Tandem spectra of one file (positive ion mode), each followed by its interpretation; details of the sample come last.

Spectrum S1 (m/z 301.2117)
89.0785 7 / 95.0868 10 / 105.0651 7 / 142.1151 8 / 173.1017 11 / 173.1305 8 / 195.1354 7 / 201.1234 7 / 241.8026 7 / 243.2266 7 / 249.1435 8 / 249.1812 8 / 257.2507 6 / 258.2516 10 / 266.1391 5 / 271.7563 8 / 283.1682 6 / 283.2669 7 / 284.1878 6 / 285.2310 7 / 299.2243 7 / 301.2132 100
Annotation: Best ion formula, uncertain: C15H29N2O4+. This spectrum alone may not be enough to confirm it. It comes off at 7.9 min.

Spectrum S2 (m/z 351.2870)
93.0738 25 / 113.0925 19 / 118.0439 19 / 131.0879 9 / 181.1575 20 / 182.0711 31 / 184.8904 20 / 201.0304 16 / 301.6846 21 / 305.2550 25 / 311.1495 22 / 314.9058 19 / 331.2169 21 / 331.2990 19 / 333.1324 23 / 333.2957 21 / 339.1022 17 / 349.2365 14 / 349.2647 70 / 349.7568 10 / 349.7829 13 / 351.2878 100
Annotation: Composition C20H40NaO3+; not identified further. Another ion of the same compound would help confirm this. Some main peaks are unassigned, so the spectrum may be mixed. It comes off at 7.9 min.

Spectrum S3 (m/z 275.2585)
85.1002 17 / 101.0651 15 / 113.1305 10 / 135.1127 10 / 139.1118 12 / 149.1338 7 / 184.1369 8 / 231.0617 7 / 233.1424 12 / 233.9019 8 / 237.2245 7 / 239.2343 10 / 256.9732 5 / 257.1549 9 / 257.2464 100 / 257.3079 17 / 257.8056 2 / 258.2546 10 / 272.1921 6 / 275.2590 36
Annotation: C16H35O3+; most likely C16H34O3 as [M+H]+. No structure assigned. This scan alone may not settle the call. It comes off at 7.9 min.
Fragment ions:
  85.1002 C6H13+ (C10H22O3 lost)
  139.1118 C9H15O+ (C7H20O2 lost)
  149.1338 C11H17+ (C5H18O3 lost)
  257.2464 C16H33O2+ (H2O lost)
  275.2590 C16H35O3+ (precursor)

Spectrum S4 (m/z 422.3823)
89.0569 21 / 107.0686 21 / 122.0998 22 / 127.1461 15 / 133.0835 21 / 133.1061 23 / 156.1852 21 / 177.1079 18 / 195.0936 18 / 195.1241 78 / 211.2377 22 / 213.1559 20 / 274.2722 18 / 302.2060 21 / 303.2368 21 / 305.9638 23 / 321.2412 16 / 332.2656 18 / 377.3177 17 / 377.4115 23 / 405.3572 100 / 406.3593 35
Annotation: Best ion formula, uncertain: C23H52NO5+. This scan alone may not settle the call. Some main peaks are unassigned, so the spectrum may be mixed. It comes off at 7.9 min.

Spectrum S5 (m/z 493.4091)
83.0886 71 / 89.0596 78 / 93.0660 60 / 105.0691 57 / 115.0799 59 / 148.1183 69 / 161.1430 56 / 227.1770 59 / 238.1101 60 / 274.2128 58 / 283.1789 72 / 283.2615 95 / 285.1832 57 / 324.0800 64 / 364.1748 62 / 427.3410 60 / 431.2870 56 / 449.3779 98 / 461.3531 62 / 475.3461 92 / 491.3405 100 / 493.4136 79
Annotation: Composition C27H57O7+; not identified further. This scan alone may not settle the call. Some main peaks are unassigned, so the spectrum may be mixed. It comes off at 7.9 min.

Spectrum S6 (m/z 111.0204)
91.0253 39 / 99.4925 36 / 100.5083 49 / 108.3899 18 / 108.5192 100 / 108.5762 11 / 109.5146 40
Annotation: Best ion formula, uncertain: C2H8O3P+. This scan alone may not settle the call. Some main peaks are unassigned, so the spectrum may be mixed. It comes off at 7.9 min.

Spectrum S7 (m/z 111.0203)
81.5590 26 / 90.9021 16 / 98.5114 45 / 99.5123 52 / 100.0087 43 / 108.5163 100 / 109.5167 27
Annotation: Best ion formula, uncertain: C2H8O3P+. This scan alone may not settle the call. Some main peaks are unassigned, so the spectrum may be mixed. It comes off at 8.0 min.

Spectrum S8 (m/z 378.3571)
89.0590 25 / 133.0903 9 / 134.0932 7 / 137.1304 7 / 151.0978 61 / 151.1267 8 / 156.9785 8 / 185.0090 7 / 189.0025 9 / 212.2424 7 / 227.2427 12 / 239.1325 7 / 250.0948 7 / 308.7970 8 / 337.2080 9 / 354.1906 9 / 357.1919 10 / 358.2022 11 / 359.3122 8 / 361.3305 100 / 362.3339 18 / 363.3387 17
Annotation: C21H48NO4+; most likely C21H44O4 as [M+NH4]+. No structure assigned. This scan alone may not settle the call. It comes off at 8.0 min.
Ranked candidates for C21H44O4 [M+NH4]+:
  2-[2-(2-pentadecoxyethoxy)ethoxy]ethanol, CCCCCCCCCCCCCCCOCCOCCOCCO: 0.28
  none of these: 0.72
Fragment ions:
  151.0978 C6H15O4+
  361.3305 C21H45O4+ (NH3 lost)

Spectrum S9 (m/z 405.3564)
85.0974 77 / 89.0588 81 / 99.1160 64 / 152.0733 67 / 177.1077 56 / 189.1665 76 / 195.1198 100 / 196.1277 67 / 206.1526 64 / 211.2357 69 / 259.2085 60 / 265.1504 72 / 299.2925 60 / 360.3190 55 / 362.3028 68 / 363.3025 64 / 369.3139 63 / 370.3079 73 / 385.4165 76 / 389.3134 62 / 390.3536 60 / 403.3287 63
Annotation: Best ion formula, uncertain: C23H49O5+. This scan alone may not settle the call. Some main peaks are unassigned, so the spectrum may be mixed. It comes off at 8.0 min.

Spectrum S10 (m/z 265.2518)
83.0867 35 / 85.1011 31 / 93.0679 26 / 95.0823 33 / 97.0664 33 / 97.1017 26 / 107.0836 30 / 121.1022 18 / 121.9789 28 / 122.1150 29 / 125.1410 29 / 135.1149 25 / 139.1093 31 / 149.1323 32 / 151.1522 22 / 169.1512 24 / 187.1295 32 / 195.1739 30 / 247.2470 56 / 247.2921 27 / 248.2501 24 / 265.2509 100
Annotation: Composition C18H33O+; not identified further. Some main peaks are unassigned, so the spectrum may be mixed. It comes off at 8.0 min.

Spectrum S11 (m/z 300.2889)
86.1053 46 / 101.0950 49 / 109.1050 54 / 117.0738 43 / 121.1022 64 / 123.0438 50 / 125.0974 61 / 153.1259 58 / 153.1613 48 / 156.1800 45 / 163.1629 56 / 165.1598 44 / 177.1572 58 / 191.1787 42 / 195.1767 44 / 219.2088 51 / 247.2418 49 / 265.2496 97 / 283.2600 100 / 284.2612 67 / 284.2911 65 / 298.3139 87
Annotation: Composition C18H38NO2+; not identified further. Some main peaks are unassigned, so the spectrum may be mixed. It comes off at 8.0 min.

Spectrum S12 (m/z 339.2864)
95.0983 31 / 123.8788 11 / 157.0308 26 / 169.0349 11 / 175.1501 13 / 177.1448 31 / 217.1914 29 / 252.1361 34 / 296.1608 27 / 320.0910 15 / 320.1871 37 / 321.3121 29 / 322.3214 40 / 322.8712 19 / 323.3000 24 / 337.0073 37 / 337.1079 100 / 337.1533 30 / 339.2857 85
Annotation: Best ion formula, uncertain: C19H40NaO3+. Another ion of the same compound would help confirm this. Some main peaks are unassigned, so the spectrum may be mixed. It comes off at 8.0 min.

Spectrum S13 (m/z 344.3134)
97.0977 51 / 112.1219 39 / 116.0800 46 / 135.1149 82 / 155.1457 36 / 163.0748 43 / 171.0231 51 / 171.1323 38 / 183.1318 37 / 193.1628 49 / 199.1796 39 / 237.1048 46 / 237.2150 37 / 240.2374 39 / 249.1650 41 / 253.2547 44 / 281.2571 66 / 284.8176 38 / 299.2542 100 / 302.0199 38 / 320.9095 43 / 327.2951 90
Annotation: Best ion formula, uncertain: C20H42NO3+. This scan alone may not settle the call. Some main peaks are unassigned, so the spectrum may be mixed. It comes off at 8.1 min.

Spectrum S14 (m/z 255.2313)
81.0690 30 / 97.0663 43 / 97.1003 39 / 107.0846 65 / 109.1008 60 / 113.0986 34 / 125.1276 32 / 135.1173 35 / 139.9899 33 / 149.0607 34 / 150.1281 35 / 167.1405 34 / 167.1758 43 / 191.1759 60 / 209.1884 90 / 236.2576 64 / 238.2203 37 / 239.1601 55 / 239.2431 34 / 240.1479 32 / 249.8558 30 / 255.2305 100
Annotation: Composition C16H31O2+; not identified further. Some main peaks are unassigned, so the spectrum may be mixed. It comes off at 8.1 min.

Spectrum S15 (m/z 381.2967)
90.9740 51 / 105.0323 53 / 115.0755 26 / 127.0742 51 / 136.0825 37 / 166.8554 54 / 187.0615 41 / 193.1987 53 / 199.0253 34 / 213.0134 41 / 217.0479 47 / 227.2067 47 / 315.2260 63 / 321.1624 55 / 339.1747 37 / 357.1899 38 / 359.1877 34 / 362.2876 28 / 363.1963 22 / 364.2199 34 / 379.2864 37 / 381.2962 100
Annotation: Composition C21H42NaO4+; not identified further. Another ion of the same compound would help confirm this. Some main peaks are unassigned, so the spectrum may be mixed. It comes off at 8.1 min.

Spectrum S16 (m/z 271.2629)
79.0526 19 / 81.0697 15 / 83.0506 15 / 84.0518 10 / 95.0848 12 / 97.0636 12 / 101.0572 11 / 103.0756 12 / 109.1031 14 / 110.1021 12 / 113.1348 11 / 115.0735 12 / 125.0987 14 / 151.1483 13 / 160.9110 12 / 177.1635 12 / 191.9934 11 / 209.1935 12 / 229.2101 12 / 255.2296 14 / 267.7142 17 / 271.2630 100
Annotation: Best ion formula, uncertain: C17H35O2+. Some main peaks are unassigned, so the spectrum may be mixed. It comes off at 8.1 min.

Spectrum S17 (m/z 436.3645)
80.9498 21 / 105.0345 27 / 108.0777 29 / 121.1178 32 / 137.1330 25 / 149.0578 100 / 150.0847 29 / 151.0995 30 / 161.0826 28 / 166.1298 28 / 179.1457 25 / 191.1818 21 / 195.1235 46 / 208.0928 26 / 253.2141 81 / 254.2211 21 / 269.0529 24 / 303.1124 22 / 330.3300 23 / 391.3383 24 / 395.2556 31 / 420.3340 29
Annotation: Low-mass fragments fit 137.1330 C10H17+. No formula scored well. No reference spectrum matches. It comes off at 8.2 min.

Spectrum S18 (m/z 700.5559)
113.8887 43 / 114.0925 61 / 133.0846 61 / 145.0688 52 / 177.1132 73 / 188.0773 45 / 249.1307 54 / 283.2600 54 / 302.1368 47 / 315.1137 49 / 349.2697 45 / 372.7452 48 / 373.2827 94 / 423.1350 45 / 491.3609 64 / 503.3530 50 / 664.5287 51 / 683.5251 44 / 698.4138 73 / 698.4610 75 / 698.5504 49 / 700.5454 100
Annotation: Best ion formula, uncertain: C36H78NO11+. This scan alone may not settle the call. Some main peaks are unassigned, so the spectrum may be mixed. It comes off at 8.2 min.

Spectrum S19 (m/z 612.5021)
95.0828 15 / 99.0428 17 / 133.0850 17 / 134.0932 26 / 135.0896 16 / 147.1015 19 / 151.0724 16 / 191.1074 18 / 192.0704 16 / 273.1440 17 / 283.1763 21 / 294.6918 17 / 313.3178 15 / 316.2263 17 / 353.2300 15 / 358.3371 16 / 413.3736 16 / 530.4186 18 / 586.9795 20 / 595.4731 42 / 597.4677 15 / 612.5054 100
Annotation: Best ion formula, uncertain: C32H70NO9+. This scan alone may not settle the call. It comes off at 8.2 min.

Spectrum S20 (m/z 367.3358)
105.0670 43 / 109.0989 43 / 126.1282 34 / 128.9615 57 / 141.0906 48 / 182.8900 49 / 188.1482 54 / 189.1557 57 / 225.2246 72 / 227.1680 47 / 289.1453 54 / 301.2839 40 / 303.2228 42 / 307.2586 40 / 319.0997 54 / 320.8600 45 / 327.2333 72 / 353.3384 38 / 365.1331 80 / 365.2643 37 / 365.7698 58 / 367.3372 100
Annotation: Best ion formula, uncertain: C27H43+. This scan alone may not settle the call. Some main peaks are unassigned, so the spectrum may be mixed. It comes off at 8.2 min.

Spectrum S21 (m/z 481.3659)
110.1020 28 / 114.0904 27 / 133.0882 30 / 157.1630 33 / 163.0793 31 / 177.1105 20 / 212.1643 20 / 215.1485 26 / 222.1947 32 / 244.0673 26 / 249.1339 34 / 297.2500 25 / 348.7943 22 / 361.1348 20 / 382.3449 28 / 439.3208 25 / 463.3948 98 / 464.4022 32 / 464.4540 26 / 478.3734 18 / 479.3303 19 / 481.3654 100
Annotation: Losses from the precursor: C3H6 to 439.3208. No formula scored well. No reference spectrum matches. It comes off at 8.2 min.

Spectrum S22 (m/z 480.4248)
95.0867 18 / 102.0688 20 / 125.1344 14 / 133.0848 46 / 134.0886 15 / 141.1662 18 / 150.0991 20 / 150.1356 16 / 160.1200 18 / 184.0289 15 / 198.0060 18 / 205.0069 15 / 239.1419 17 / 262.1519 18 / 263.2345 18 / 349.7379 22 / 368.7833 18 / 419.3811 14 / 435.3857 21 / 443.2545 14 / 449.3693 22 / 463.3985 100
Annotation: Composition C26H58NO6+; not identified further. This scan alone may not settle the call. Some main peaks are unassigned, so the spectrum may be mixed. It comes off at 8.3 min.

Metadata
Source: Homo sapiens
Mass spectrometer: maXis
Time: week 9
Material: skin swab, Face
Treatment: personal products resumed
Method: C18 positive ESI, maXis Q-TOF
Clinical group: healthy
Dataset: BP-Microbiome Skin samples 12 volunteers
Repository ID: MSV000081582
